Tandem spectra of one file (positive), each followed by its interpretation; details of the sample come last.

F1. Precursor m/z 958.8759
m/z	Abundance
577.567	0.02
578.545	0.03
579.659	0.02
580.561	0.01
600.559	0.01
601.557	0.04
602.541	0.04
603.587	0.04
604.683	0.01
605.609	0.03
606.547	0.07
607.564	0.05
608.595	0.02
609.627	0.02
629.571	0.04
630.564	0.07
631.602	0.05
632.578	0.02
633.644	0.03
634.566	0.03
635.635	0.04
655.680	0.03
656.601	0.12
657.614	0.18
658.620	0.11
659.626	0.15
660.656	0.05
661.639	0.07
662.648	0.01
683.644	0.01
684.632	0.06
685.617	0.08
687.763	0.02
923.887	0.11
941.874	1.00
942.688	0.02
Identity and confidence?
Ion formula probably C61H116NO6+. A better scan would help confirm this. (p = 0.83). It comes off at 4322 s.
Peak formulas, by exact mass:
- 941.874: C61H115NO5+•
- 685.617: C45H81O4+
- 684.632: C45H82NO3+
- 656.601: C43H78NO3+
- 635.635: C42H83O3+
- 631.602: C42H79O3+
- 606.547: C38H72NO4+

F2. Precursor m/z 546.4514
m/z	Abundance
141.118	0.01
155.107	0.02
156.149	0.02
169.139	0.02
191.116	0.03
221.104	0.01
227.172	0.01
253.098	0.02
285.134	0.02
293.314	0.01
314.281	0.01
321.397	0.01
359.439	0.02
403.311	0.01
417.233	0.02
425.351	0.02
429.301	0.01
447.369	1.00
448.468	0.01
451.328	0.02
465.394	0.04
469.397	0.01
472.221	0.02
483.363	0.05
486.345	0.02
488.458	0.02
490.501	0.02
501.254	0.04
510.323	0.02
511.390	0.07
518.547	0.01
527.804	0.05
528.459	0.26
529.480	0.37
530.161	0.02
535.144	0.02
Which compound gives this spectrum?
Ion formula probably C34H60NO4+. A better scan would help confirm this. It comes off at 4325 s.

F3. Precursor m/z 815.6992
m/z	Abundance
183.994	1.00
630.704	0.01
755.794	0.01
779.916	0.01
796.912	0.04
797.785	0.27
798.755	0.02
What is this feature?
Ion formula probably C47H96N2O6P+. A better scan would help confirm this. It comes off at 4327 s.

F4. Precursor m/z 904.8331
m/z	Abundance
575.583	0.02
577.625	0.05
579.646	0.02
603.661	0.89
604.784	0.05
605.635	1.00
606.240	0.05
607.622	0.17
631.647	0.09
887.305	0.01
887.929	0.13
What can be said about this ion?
Ion formula probably C57H110NO6+. It comes off at 4328 s.

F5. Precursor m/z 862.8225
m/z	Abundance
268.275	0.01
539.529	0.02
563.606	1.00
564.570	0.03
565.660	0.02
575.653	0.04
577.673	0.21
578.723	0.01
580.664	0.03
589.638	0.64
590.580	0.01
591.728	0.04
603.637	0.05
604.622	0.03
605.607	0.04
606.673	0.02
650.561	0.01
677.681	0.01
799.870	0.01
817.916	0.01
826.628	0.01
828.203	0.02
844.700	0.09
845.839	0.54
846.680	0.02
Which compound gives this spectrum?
Ion formula probably C55H108NO5+. A better scan would help confirm this. Some main peaks are unassigned, so the spectrum may be mixed. It comes off at 4329 s.

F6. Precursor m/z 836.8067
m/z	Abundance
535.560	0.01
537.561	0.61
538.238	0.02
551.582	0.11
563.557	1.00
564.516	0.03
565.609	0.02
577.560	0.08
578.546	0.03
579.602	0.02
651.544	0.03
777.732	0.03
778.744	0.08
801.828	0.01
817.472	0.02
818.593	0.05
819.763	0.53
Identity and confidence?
Ion formula probably C53H106NO5+. A better scan would help confirm this. It comes off at 4330 s.

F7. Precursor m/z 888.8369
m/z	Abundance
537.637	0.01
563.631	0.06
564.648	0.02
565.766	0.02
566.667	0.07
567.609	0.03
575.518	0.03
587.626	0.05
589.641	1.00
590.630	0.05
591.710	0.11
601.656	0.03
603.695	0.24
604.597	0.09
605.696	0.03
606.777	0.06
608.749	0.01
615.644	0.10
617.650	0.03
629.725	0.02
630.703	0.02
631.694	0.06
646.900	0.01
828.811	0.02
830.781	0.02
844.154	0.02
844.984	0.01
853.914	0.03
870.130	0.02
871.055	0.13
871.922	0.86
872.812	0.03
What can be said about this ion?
Ion formula probably C57H110NO5+. A better scan would help confirm this. It comes off at 4332 s.

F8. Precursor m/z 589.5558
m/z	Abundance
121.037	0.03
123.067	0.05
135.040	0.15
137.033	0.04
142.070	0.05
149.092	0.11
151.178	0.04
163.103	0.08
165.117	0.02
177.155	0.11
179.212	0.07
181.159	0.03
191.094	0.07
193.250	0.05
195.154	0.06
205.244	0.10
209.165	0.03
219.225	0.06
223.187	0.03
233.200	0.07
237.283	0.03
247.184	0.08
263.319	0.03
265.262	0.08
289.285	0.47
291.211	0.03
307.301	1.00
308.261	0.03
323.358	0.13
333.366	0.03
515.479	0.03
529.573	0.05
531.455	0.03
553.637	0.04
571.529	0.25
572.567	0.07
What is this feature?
Ion formula probably C39H73O3+. It comes off at 4336 s.

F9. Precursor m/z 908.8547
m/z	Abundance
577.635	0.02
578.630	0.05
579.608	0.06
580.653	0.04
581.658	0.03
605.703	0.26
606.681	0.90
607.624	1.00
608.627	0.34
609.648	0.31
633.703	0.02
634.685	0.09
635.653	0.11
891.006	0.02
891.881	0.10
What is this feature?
Ion formula C57H112NO6+; adduct and structure open. The selected precursor is its M+2 isotope peak. It comes off at 4339 s.

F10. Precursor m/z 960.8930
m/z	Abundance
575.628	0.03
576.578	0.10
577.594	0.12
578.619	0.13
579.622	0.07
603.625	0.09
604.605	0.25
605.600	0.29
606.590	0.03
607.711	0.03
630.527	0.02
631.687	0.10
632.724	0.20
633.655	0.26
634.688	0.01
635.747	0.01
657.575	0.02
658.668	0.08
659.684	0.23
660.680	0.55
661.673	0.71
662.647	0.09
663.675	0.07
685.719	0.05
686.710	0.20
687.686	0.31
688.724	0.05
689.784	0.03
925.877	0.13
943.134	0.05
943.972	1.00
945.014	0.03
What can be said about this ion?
Ion formula probably C61H118NO6+. It comes off at 4342 s.

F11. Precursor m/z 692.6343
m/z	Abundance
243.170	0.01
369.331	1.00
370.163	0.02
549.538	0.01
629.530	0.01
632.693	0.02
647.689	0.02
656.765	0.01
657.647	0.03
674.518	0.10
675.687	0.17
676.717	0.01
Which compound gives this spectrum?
Ion formula probably C47H82NO2+. A better scan would help confirm this. Some main peaks are unassigned, so the spectrum may be mixed. It comes off at 4345 s.

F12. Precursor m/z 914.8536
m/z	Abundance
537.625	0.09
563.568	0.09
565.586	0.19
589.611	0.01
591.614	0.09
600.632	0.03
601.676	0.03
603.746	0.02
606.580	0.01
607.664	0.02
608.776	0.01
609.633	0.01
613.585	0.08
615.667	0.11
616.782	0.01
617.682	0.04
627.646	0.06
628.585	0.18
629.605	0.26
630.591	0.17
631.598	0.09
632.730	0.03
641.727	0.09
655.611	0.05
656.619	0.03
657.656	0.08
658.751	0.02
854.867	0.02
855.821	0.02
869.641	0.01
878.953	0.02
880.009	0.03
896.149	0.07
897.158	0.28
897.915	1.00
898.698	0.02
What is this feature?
Ion formula probably C59H112NO5+. A better scan would help confirm this. It comes off at 4353 s.

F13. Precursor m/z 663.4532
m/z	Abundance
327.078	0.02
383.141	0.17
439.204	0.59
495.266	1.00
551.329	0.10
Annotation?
Likely Tris(2,4-di-tert-butylphenyl)phosphate, CC(C)(C)c1ccc(OP(=O)(Oc2ccc(C(C)(C)C)cc2C(C)(C)C)Oc2ccc(C(C)(C)C)cc2C(C)(C)C)c(C(C)(C)C)c1 or a close isomer (C42H63O4P, [M+H]+). Class: Organic phosphoric acids and derivatives. (p = 0.83). It comes off at 4357 s.
Peak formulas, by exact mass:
- 551.329: C34H48O4P+
- 495.266: C30H40O4P+
- 439.204: C26H32O4P+
- 383.141: C22H24O4P+
Structure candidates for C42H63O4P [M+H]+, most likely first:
- Tris(2,4-di-tert-butylphenyl)phosphate, CC(C)(C)c1ccc(OP(=O)(Oc2ccc(C(C)(C)C)cc2C(C)(C)C)Oc2ccc(C(C)(C)C)cc2C(C)(C)C)c(C(C)(C)C)c1: 43%
- tris(3,5-ditert-butylphenyl) phosphate, CC(C)(C)c1cc(OP(=O)(Oc2cc(C(C)(C)C)cc(C(C)(C)C)c2)Oc2cc(C(C)(C)C)cc(C(C)(C)C)c2)cc(C(C)(C)C)c1: 3%
- other: 54%

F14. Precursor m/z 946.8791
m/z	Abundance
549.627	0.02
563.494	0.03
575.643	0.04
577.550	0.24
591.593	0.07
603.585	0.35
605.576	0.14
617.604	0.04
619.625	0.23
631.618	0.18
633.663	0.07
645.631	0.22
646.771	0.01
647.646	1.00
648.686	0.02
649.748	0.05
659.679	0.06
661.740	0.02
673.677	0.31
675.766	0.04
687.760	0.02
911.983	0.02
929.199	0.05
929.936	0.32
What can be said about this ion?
Ion formula probably C60H116NO6+. It comes off at 4361 s.

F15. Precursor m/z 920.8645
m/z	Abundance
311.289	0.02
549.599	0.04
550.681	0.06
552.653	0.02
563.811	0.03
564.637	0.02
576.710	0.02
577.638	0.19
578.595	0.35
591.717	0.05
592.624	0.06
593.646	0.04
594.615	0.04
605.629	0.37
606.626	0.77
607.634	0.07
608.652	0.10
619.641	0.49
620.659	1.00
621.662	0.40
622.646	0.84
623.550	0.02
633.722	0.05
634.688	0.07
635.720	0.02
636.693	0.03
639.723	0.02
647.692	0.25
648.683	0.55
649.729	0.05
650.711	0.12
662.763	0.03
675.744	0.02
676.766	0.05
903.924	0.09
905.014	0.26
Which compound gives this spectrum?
Ion formula probably C58H114NO6+. It comes off at 4365 s.

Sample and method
Species: Mus musculus
Instrument: LTQ Orbitrap Velos Pro
Preparation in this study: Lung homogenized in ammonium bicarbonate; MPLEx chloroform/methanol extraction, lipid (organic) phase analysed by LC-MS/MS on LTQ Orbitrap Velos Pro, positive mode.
Time: 7 days
Method: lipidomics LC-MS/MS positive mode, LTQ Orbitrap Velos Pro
Treatment: mock inoculation (PBS)
Material: lung
Title: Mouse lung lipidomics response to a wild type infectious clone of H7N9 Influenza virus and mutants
Keywords: omics, lipidomics, H7N9
